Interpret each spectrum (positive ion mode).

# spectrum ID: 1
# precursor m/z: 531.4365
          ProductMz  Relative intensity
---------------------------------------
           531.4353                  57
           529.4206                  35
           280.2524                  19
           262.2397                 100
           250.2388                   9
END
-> Ranked ion formulas (unconfirmed): C29H59N2O6+ 0.14. Retention time: 614 s.

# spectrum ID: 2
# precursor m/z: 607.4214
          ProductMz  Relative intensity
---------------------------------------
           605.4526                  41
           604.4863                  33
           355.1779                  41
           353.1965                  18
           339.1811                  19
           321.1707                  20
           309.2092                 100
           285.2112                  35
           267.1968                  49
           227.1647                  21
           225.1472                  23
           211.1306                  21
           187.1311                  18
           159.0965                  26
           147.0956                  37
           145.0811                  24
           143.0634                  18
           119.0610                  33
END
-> No confident match or formula. Retention time: 595 s.

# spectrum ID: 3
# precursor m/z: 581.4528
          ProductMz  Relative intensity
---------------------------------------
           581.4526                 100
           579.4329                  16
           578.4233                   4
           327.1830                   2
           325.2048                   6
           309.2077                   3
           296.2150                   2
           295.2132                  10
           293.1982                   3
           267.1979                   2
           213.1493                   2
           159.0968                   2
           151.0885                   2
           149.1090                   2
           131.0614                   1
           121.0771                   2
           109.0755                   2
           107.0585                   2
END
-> Small ions: 109.0755 C6H9N2+. Retention time: 563 s.

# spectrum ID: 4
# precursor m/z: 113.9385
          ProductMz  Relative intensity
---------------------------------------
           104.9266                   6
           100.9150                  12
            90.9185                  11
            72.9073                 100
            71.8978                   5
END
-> Reads as inorganic or metal-containing ion. Retention time: 749 s.

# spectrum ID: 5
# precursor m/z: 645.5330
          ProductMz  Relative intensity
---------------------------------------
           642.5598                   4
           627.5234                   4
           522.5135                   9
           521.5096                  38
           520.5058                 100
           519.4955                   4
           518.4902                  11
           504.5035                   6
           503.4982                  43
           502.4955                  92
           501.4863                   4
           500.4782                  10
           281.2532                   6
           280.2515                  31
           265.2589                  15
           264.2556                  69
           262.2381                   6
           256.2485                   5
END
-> Ranked ion formulas (unconfirmed): C38H69N4O4+ 0.19. Retention time: 729 s.

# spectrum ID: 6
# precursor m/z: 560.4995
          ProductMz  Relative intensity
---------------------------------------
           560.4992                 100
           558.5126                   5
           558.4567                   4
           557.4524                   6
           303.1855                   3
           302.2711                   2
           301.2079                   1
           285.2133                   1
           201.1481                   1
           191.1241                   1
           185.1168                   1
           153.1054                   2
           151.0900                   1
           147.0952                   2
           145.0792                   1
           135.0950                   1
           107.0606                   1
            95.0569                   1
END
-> Small ions: 107.0606 C6H7N2+. Retention time: 635 s.

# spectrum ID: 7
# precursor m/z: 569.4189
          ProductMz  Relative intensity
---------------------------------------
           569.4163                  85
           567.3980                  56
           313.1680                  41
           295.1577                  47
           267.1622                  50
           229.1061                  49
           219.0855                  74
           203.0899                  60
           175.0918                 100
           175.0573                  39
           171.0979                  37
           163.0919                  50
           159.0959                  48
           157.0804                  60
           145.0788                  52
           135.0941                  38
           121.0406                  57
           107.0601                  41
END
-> Small ions: 107.0601 C6H7N2+. Retention time: 558 s.

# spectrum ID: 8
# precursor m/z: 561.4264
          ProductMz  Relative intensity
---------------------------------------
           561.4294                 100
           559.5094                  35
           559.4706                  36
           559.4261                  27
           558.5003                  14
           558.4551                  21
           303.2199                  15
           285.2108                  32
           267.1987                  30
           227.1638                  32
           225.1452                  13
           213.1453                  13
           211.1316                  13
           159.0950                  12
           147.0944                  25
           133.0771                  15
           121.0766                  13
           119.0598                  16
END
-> Small ions: 119.0598 C7H7N2+. Retention time: 620 s.

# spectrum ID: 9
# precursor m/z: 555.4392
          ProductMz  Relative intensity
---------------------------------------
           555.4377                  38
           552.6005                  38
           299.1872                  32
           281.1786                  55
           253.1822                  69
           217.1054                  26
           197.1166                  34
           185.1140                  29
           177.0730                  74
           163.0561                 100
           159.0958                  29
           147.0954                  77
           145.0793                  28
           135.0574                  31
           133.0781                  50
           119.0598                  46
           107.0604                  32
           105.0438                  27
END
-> Small ions: 119.0598 C7H7N2+, 107.0604 C6H7N2+. Retention time: 630 s.

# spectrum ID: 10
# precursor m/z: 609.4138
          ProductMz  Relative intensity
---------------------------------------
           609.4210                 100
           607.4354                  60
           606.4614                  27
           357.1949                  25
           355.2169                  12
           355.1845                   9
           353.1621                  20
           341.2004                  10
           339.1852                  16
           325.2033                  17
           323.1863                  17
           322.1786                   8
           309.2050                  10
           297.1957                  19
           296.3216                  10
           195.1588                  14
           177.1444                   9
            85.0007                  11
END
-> Not annotated. Retention time: 588 s.

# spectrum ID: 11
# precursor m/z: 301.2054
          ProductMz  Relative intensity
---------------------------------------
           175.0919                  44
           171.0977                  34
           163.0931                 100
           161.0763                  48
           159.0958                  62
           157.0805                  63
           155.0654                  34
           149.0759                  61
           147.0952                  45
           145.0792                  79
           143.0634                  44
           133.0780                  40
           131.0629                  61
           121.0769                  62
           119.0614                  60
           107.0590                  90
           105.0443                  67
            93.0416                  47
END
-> No annotation. Retention time: 548 s.

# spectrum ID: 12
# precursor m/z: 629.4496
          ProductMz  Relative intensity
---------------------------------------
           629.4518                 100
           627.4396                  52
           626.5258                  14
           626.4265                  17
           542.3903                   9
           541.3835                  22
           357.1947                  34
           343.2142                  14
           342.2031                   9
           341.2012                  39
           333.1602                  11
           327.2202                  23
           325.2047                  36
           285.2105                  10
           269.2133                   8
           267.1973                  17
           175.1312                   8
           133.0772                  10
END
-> No confident match or formula. Retention time: 562 s.

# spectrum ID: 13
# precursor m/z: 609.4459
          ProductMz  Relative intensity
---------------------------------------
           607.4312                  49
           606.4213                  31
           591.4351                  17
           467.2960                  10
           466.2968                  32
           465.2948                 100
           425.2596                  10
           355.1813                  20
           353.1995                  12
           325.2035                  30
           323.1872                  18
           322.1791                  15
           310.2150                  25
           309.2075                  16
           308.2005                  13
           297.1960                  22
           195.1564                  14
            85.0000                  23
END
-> Mass differences fit H2O to 591.4351. Retention time: 572 s.

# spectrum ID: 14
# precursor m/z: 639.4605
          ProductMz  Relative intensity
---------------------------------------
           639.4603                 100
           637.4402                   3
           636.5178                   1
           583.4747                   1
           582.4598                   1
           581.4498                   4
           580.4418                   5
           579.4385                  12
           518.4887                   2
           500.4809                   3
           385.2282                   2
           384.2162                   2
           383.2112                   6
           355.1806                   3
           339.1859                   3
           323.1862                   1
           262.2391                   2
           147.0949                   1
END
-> Best ion formula, uncertain: C38H64NaO6+. Retention time: 598 s.

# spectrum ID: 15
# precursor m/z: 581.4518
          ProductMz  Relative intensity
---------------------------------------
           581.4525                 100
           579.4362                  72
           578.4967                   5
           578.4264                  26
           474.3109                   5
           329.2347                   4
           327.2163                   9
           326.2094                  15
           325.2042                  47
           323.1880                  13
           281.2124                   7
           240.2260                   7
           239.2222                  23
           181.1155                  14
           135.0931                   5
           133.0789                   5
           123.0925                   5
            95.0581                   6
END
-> Unknown. Retention time: 627 s.

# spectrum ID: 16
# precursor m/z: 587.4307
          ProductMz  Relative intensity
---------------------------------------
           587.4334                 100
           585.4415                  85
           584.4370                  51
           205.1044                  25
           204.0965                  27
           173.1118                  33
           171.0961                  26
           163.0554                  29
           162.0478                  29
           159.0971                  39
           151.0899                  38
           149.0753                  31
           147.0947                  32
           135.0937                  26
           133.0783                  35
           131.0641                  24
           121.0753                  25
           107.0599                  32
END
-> Small ions: 107.0599 C6H7N2+. Retention time: 566 s.

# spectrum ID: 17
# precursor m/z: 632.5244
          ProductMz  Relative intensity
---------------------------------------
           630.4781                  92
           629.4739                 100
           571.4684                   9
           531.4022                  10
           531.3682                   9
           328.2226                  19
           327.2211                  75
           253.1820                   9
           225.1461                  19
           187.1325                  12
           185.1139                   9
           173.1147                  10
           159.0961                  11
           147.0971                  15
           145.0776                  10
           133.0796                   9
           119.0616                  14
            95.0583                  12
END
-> Not annotated. Retention time: 623 s.

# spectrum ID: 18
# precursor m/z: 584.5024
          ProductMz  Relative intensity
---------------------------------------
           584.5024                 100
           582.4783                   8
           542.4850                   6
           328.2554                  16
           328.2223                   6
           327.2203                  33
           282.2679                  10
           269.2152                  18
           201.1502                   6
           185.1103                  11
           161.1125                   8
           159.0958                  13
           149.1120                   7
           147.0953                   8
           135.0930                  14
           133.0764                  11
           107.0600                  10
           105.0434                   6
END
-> Small ions: 107.0600 C6H7N2+. Retention time: 677 s.

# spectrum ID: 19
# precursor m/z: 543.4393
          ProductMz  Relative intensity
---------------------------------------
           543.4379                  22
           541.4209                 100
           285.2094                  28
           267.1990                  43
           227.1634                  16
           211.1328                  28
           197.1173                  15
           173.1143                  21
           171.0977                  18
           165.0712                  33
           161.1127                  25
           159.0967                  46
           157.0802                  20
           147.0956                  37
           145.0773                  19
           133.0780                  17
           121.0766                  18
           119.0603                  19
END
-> Small ions: 119.0603 C7H7N2+. Retention time: 610 s.

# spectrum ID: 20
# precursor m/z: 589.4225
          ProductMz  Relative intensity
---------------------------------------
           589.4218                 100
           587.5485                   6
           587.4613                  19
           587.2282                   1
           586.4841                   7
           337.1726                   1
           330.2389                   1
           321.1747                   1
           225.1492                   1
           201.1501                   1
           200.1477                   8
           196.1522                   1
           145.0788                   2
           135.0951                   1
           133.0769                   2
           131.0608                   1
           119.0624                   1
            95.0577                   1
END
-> Unassigned. Retention time: 620 s.

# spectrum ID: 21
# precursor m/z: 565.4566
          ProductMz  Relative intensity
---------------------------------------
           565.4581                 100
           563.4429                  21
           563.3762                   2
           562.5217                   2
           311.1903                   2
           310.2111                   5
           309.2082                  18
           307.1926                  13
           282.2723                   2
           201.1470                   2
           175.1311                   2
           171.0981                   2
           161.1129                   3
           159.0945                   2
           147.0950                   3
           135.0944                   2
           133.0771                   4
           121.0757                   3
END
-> Not annotated. Retention time: 671 s.

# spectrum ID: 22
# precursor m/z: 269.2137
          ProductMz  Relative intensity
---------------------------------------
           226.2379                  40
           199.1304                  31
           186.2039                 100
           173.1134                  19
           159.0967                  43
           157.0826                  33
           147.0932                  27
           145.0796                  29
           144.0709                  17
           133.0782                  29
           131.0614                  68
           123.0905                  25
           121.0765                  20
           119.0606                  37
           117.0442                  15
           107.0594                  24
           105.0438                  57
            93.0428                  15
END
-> No annotation. Retention time: 677 s.

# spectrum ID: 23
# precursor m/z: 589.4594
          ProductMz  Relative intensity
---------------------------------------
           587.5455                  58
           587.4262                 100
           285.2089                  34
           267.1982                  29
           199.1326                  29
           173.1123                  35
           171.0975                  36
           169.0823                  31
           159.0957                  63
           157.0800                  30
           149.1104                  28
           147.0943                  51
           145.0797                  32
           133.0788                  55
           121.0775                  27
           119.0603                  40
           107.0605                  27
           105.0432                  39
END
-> Small ions: 119.0603 C7H7N2+, 107.0605 C6H7N2+. Retention time: 564 s.

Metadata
Organism or sample type: Sarcophyton glaucum
Acquired on: maXis
Setting: Short Drop-Off, outer slope
Latitude and longitude as deposited: 7.26 N, 134.52 E
Method: C18 reverse phase, ESI positive, maXis
Extract: dichloromethane-methanol (1:1)
Strain: S. glaucum clade D
Material: soft coral crude extract
Data set: Sarcophyton coral samples from Palau
